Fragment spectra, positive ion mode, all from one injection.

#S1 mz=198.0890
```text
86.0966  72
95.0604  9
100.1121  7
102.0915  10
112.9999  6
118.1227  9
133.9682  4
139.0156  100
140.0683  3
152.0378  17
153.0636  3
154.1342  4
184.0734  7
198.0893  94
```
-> Likely formula C6H17NO4P ([M]+, ion C6H17NO4P+). (p = 0.75). Elutes at 0.7 min.
Peaks: m/z 86.0966 C5H12N+ (CH5O4P lost); m/z 100.1121 C6H14N+ (H3PO4 lost); m/z 102.0915 C5H12NO+ (CH5O3P lost); m/z 112.9999 CH6O4P+ (C5H11N lost); m/z 118.1227 C6H16NO+ (HPO3 lost); m/z 139.0156 C3H8O4P+ (C3H9N lost); m/z 184.0734 C5H15NO4P+ (CH2 lost); m/z 198.0893 precursor

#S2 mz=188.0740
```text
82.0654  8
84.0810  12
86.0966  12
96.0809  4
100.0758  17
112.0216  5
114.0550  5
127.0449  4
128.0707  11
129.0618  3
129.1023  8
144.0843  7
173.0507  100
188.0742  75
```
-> Tentative composition C8H14NO2S+. (p = 0.63). Elutes at 1.0 min.
Peaks: m/z 82.0654 C5H8N+ (C3H6O2S lost); m/z 84.0810 C5H10N+ (C3H4O2S lost); m/z 86.0966 C5H12N+ (C3H2O2S lost); m/z 100.0758 C5H10NO+ (C3H4OS lost); m/z 112.0216 C5H6NS+ (C3H8O2 lost); m/z 114.0550 C5H8NO2+ (C3H6S lost); m/z 128.0707 C6H10NO2+ (C2H4S lost); m/z 144.0843 C7H14NS+ (CO2 lost); m/z 188.0742 precursor

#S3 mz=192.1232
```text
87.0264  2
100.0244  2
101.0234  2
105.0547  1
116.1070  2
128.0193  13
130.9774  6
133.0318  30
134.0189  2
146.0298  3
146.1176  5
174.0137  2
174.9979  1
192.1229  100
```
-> The ion is C8H18NO4+. Another ion of the same compound would help confirm this. Elutes at 0.7 min.

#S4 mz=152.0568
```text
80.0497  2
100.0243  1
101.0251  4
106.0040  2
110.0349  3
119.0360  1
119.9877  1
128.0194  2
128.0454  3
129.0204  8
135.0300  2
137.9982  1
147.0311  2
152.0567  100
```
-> The ion is C5H6N5O+. Elutes at 0.8 min.

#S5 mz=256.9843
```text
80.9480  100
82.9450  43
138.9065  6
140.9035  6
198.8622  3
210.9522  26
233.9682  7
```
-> Likely inorganic or metal-containing ion. (p = 0.80). Elutes at 0.6 min.

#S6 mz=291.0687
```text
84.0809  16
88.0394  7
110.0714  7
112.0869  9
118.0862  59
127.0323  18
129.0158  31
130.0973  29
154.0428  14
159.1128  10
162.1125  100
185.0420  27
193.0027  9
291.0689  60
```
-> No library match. No confident formula. Precursor loses C6H10O5 to 129.0158. Fragments with one fitting formula: 112.0869 C5H10N3+, 110.0714 C5H8N3+, 88.0394 C3H6NO2+, 84.0809 C5H10N+. Commonly read as 84.0809 (lysine or pipecolate immonium), though other structures fit. Elutes at 0.9 min.

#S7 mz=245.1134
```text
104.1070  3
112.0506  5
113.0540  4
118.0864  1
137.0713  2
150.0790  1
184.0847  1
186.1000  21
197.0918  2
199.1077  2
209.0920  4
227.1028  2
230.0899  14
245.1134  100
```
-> [M+H]+ of C10H16N2O5, probably Palythine, COC1=C(NCC(=O)O)CC(O)(CO)CC1=N. Likely class: Carboxylic acids and derivatives. (p = 0.77). Elutes at 0.8 min.
Chance of each structure for C10H16N2O5 [M+H]+: Palythine, COC1=C(NCC(=O)O)CC(O)(CO)CC1=N (0.77); none of these (0.23)
Peaks: m/z 104.1070 C5H14NO+ (C5H3NO4 lost); m/z 118.0864 C5H12NO2+ (C5H5NO3 lost); m/z 137.0713 C7H9N2O+ (C3H8O4 lost); m/z 197.0918 C9H13N2O3+ (CH4O2 lost); m/z 199.1077 C9H15N2O3+ (CH2O2 lost); m/z 209.0920 C10H13N2O3+ (2 H2O lost); m/z 227.1028 C10H15N2O4+ (H2O lost); m/z 230.0899 C9H14N2O5+•; m/z 245.1134 precursor

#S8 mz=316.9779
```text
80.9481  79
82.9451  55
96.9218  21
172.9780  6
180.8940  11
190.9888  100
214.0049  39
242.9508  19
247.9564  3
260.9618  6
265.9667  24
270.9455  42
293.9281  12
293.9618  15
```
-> Likely inorganic or metal-containing ion. (p = 0.80). Elutes at 0.6 min.

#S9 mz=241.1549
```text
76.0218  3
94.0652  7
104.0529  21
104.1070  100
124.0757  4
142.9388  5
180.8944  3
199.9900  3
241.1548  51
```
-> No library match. Candidate ion formulas, none certain: C12H21N2O3+ (score 0.46, explains 49%). Fragments with one fitting formula: 104.1070 C5H14NO+, 94.0652 C6H8N+. Commonly read as 104.1070 (choline), though other structures fit. Elutes at 0.8 min.

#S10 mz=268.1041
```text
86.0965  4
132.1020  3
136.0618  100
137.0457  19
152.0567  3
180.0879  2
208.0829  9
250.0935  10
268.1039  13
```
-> [M+H]+ of C10H13N5O4, probably Adenosine, Nc1ncnc2c1ncn2C1OC(CO)C(O)C1O. Likely class: Purine nucleosides. (p = 0.90). Elutes at 0.9 min.
Chance of each structure for C10H13N5O4 [M+H]+: Adenosine, Nc1ncnc2c1ncn2C1OC(CO)C(O)C1O (0.90); none of these (0.10)
Peaks: m/z 136.0618 C5H6N5+ protonated adenine; m/z 137.0457 C5H5N4O+ (C5H9NO3 lost); m/z 208.0829 C8H10N5O2+ (C2H4O2 lost); m/z 250.0935 C10H12N5O3+ (H2O lost); m/z 268.1039 precursor

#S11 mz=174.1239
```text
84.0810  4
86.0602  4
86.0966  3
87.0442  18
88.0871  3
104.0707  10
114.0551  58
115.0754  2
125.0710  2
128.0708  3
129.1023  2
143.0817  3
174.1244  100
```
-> Likely formula C7H15N3O2 ([M+H]+, ion C7H16N3O2+). (p = 0.86). Elutes at 1.0 min.
Peaks: m/z 84.0810 C5H10N+ (C2H6N2O2 lost); m/z 86.0602 C4H8NO+ (C3H8N2O lost); m/z 86.0966 C5H12N+ (C2H4N2O2 lost); m/z 87.0442 C4H7O2+ (C3H9N3 lost); m/z 88.0871 C3H10N3+ (C4H6O2 lost); m/z 104.0707 C4H10NO2+ (C3H6N2 lost); m/z 114.0551 C5H8NO2+ (C2H8N2 lost); m/z 128.0708 C6H10NO2+ (CH6N2 lost); m/z 143.0817 C6H11N2O2+ (CH5N lost); m/z 174.1244 precursor

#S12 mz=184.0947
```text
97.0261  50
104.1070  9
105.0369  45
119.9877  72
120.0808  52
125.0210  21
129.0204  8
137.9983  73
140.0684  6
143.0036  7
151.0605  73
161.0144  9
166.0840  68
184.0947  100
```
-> Tentative composition C7H15NNaO3+. This spectrum alone may not be enough to confirm it. Elutes at 0.7 min.

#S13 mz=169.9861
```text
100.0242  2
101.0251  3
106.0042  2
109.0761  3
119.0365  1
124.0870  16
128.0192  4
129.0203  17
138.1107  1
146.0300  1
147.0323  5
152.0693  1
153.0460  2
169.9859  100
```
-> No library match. No confident formula. Elutes at 0.7 min.

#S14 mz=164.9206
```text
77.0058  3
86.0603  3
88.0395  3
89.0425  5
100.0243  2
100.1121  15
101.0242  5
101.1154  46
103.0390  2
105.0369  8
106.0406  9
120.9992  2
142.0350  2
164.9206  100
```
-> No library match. No confident formula. Elutes at 0.7 min.

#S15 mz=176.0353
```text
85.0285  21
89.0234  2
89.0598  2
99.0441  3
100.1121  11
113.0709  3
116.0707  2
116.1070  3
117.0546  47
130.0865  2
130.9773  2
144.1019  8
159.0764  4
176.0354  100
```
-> Tentative composition C4H11NNaO3S+. Elutes at 0.7 min.

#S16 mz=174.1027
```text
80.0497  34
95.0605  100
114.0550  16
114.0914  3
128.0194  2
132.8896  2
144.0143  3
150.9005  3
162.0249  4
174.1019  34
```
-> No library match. Candidate ion formulas, none certain: C10H12N3+ (score 0.55, explains 41%). Top candidate: [M+H]+ of C10H11N3. If C10H12N3+: peaks explained: 95.0605 C5H7N2+, 80.0497 C5H6N+. Elutes at 0.6 min.

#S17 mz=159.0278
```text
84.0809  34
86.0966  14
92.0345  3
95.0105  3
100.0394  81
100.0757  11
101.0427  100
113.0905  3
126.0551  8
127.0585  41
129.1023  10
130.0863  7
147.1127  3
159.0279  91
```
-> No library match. No confident formula. Elutes at 0.9 min.

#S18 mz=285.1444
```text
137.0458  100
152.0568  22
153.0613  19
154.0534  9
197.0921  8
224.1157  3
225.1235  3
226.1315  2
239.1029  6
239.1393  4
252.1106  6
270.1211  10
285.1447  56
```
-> Tentative composition C13H21N2O5+. This scan alone may not settle the call. Elutes at 1.0 min.

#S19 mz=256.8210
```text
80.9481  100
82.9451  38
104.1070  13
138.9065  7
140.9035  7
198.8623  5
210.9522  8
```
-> Likely inorganic or metal-containing ion. (p = 0.80). Elutes at 0.7 min.

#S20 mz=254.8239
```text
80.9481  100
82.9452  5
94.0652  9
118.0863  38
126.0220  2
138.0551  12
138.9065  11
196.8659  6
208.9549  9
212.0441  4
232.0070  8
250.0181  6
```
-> Likely inorganic or metal-containing ion. (p = 0.80). Elutes at 0.7 min.

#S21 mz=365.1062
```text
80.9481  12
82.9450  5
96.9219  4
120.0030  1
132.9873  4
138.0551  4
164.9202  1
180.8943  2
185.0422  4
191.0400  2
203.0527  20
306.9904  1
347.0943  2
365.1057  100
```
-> Likely formula C12H22O11 ([M+Na]+, ion C12H22NaO11+). Elutes at 0.7 min.

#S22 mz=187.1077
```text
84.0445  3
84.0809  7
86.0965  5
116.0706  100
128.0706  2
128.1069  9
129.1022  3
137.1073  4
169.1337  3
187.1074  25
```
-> Tentatively Alanyl-proline, CC(N)C(=O)N1CCCC1C(=O)O or a related isomer (C8H14N2O3, [M+H]+). Likely class: Carboxylic acids and derivatives. (p = 0.59). Elutes at 0.9 min.
Chance of each structure for C8H14N2O3 [M+H]+: Alanyl-proline, CC(N)C(=O)N1CCCC1C(=O)O (0.59); 1-[2-(methylamino)acetyl]pyrrolidine-2-carboxylic acid, CNCC(=O)N1CCCC1C(=O)O (0.09); none of these (0.32)
Peaks: m/z 84.0809 C5H10N+ (C3H5NO3 lost); m/z 86.0965 C5H12N+ (C3H3NO3 lost); m/z 116.0706 C5H10NO2+ (C3H5NO lost); m/z 128.1069 C7H14NO+ (CHNO2 lost); m/z 187.1074 precursor

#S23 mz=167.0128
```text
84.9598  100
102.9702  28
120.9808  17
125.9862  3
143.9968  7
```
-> Likely inorganic or metal-containing ion. (p = 0.80). Elutes at 0.6 min.

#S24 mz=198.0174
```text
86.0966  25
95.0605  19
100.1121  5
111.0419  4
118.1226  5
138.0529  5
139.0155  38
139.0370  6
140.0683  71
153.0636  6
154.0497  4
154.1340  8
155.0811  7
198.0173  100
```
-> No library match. No confident formula. Elutes at 0.7 min.

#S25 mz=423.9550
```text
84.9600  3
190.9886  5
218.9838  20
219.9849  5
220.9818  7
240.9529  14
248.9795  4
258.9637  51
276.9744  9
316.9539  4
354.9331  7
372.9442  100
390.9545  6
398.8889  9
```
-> Likely inorganic or metal-containing ion. (p = 0.80). Elutes at 0.6 min.

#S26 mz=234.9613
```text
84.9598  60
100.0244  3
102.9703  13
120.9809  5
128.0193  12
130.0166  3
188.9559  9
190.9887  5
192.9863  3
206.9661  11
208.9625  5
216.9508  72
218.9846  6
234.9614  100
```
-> Likely inorganic or metal-containing ion. (p = 0.80). Elutes at 0.6 min.

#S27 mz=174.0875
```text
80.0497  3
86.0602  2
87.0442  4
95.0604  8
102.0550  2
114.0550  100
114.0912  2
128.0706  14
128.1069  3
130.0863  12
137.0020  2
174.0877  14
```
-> Likely formula C6H11N3O3 ([M+H]+, ion C6H12N3O3+). (p = 0.81). Elutes at 0.7 min.
Chance of each structure for C6H11N3O3 [M+H]+: 2-oxoarginine, N=C(N)NCCCC(=O)C(=O)O (0.34); none of these (0.66)
Peaks: m/z 95.0604 C5H7N2+ (CH5NO3 lost); m/z 114.0550 C5H8NO2+ (CH4N2O lost); m/z 174.0877 precursor

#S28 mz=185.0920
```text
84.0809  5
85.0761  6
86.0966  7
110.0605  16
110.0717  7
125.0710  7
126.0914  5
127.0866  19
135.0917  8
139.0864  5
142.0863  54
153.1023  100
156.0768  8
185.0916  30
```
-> The ion is C8H13N2O3+. Elutes at 0.9 min.

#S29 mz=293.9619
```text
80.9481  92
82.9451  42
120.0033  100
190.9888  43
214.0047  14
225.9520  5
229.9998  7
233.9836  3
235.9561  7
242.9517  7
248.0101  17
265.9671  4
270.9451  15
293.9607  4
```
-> Likely inorganic or metal-containing ion. (p = 0.80). Elutes at 0.6 min.

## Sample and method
Species named by the depositors: Coral
Acquired on: Q Exactive
Data set: Coral Organelles
Accession: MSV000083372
